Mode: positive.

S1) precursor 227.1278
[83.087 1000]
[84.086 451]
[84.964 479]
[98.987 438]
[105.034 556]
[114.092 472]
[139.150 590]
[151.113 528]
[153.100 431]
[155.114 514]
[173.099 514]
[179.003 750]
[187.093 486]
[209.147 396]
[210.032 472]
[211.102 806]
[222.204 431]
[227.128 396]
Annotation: Tentative composition C12H19O4+. Much of the strong signal is not assigned to this ion. tR 314 s.

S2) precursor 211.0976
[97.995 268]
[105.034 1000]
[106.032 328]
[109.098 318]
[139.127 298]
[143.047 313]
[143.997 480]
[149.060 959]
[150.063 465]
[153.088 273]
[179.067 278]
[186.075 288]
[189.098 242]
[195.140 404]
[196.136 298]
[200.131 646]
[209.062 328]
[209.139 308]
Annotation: Tentative composition C11H15O4+. Much of the strong signal is not assigned to this ion. tR 286 s.

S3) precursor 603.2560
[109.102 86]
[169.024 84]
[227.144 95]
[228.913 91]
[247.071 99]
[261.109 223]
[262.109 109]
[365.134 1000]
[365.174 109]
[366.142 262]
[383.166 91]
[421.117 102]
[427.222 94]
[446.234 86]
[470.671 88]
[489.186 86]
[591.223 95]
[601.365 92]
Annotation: Low-mass fragments fit 109.102 C8H13+. tR 292 s.

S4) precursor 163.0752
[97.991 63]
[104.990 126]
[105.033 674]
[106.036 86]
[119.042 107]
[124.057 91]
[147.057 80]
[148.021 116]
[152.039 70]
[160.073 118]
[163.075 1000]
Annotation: Ion formula C10H11O2+; adduct and structure open. This scan alone may not settle the call. tR 317 s.

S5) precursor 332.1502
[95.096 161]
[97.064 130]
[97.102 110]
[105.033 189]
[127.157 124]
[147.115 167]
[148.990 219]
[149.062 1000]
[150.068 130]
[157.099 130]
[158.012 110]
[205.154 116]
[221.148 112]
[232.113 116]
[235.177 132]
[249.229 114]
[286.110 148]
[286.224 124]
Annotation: Tentative composition C18H22NO5+. This scan alone may not settle the call. Much of the strong signal is not assigned to this ion. tR 322 s.

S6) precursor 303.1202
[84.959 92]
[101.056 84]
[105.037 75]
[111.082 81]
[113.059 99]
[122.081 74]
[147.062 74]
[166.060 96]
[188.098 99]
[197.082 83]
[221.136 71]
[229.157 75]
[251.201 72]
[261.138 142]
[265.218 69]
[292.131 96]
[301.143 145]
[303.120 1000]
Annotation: Tentative composition C15H20NaO5+. Another ion of the same compound would help confirm this. tR 307 s.

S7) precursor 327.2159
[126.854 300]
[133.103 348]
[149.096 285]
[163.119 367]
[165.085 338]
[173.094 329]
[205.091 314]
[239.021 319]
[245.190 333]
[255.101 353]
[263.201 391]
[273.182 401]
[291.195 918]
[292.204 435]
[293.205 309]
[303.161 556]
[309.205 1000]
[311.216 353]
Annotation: Tentative composition C18H31O5+. Much of the strong signal is not assigned to this ion. tR 297 s.

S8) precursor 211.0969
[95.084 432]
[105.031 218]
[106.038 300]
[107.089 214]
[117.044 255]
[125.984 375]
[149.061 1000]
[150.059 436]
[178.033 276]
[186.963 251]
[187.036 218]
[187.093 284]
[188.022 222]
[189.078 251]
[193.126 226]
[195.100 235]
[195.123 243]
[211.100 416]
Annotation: Tentative composition C11H15O4+. Much of the strong signal is not assigned to this ion. tR 297 s.

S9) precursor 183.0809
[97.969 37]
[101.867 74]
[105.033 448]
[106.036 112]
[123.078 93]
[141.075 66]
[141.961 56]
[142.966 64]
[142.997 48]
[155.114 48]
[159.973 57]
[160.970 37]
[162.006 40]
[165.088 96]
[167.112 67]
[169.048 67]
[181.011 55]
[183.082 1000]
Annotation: Tentative composition C13H11O+. tR 308 s.

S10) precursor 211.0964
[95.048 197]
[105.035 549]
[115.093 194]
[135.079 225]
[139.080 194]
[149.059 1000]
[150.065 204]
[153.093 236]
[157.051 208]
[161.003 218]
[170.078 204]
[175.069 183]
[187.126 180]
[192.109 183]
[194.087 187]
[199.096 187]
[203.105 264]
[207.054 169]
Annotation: Likely formula C11H14O4 ([M+H]+, ion C11H15O4+). Much of the strong signal is not assigned to this ion. tR 292 s.

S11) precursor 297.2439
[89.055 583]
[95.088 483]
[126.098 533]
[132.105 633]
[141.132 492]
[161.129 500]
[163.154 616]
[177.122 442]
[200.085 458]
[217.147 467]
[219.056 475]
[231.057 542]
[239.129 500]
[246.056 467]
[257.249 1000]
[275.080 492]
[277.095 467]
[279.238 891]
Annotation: Tentative composition C18H33O3+. Much of the strong signal is not assigned to this ion. tR 304 s.

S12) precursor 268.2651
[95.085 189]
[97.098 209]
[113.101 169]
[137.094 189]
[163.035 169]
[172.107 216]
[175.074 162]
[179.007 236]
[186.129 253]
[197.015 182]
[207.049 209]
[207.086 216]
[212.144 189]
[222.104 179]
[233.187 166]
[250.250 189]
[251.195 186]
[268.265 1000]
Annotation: Tentative composition C17H34NO+. This scan alone may not settle the call. Much of the strong signal is not assigned to this ion. tR 322 s.

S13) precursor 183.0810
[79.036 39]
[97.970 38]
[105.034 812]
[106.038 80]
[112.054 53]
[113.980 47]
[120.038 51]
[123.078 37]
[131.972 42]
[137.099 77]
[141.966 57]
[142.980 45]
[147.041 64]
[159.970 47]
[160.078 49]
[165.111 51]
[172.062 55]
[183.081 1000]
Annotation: Tentatively Benzophenone, O=C(c1ccccc1)c1ccccc1 (C13H10O, [M+H]+). Estimated probability 0.56. tR 307 s.
Peaks:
  105.034: C7H5O+ (C6H6 lost)
  183.081: C13H11O+ (precursor)
Structure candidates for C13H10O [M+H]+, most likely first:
  0.56 Benzophenone, O=C(c1ccccc1)c1ccccc1
  0.44 not listed

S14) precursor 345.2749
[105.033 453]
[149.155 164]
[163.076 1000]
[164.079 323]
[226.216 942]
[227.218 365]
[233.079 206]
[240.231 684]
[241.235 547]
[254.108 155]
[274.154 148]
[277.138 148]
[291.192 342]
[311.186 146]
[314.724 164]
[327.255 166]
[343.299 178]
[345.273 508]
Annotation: Tentative composition C18H37N2O4+. tR 297 s.

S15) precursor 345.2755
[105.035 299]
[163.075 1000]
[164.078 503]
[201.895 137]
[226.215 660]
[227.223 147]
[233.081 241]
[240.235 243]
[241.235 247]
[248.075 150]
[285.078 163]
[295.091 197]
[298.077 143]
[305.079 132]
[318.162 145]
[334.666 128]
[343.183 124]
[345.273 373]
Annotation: Formula candidates: C18H37N2O4+ (score 0.12, explains 35%). tR 299 s.

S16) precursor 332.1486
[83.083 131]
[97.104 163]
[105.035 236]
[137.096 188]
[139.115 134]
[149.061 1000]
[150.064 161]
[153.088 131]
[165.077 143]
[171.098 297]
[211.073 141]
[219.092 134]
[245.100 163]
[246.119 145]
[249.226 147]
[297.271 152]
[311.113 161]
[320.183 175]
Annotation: Tentative composition C18H22NO5+. This scan alone may not settle the call. Much of the strong signal is not assigned to this ion. tR 289 s.

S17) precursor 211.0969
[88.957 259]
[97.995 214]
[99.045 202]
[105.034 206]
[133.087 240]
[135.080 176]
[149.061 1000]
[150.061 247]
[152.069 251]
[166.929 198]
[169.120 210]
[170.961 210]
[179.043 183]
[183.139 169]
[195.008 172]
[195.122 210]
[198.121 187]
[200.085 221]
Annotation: Tentative composition C11H15O4+. Much of the strong signal is not assigned to this ion. tR 303 s.

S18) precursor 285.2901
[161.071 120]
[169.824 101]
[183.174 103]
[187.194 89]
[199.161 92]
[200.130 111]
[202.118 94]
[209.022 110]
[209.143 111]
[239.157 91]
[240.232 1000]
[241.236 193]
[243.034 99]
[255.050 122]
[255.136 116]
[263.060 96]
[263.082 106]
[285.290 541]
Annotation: Likely formula C17H36N2O ([M+H]+, ion C17H37N2O+). This scan alone may not settle the call. Estimated probability 0.74. tR 289 s.
Peaks:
  183.174: C12H23O+
  240.232: C15H30NO+ (C2H7N lost)
  285.290: C17H37N2O+ (precursor)
Structure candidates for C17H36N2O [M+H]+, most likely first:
  0.09 N-[3-(Dimethylamino)propyl]dodecanamide, CCCCCCCCCCCC(=O)NCCCN(C)C
  0.06 N-[3-(ethylamino)propyl]dodecanamide, CCCCCCCCCCCC(=O)NCCCNCC
  0.05 N-[2-(dimethylamino)ethyl]tridecanamide, CCCCCCCCCCCCC(=O)NCCN(C)C
  0.80 not listed

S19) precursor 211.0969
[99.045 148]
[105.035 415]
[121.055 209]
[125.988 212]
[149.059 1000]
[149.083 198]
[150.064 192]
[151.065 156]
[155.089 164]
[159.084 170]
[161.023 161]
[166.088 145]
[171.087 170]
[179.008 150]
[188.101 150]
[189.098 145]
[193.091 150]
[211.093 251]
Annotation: Likely formula C11H14O4 ([M+H]+, ion C11H15O4+). Much of the strong signal is not assigned to this ion. tR 302 s.

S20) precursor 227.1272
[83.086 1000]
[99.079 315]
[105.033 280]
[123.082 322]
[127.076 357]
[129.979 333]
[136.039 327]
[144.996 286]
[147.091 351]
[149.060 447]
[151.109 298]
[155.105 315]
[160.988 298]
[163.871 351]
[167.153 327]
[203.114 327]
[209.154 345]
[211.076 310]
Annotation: Tentative composition C12H19O4+. This scan alone may not settle the call. Much of the strong signal is not assigned to this ion. tR 316 s.

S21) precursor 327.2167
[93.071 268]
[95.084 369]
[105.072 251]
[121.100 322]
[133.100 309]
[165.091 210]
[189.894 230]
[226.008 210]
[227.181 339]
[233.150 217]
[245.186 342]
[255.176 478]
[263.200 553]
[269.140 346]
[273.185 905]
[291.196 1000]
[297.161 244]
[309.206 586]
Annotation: Ion formula C18H31O5+; adduct and structure open. tR 294 s.

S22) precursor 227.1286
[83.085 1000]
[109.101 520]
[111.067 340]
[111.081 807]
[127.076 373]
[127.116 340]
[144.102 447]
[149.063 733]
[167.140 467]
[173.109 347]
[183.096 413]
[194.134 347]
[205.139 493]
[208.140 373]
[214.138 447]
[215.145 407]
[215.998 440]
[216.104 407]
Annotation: Tentative composition C12H19O4+. Much of the strong signal is not assigned to this ion. tR 320 s.

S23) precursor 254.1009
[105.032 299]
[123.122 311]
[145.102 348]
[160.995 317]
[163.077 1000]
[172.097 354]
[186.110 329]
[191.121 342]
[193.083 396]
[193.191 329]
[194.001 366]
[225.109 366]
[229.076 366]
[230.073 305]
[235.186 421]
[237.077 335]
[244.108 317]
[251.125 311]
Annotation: Not annotated. tR 289 s.

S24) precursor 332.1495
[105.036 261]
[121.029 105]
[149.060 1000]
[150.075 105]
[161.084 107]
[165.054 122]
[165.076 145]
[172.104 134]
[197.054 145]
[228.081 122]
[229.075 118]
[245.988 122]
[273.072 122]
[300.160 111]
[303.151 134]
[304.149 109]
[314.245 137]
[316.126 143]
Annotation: Tentative composition C18H22NO5+. tR 285 s.

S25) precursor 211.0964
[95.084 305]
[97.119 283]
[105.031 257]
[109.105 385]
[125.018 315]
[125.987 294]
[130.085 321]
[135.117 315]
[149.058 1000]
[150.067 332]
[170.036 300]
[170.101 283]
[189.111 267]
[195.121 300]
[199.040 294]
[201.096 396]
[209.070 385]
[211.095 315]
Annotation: Tentative composition C11H15O4+. This scan alone may not settle the call. Much of the strong signal is not assigned to this ion. tR 312 s.

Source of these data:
Sample origin: Homo sapiens
Mass spectrometer: maXis (Bruker Daltonics maXis series)
Preparation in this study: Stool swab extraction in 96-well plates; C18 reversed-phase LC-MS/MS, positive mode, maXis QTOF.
Material: human stool
Study: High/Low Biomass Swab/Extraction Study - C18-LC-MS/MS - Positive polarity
Keywords: HighBiomass, LowBiomass
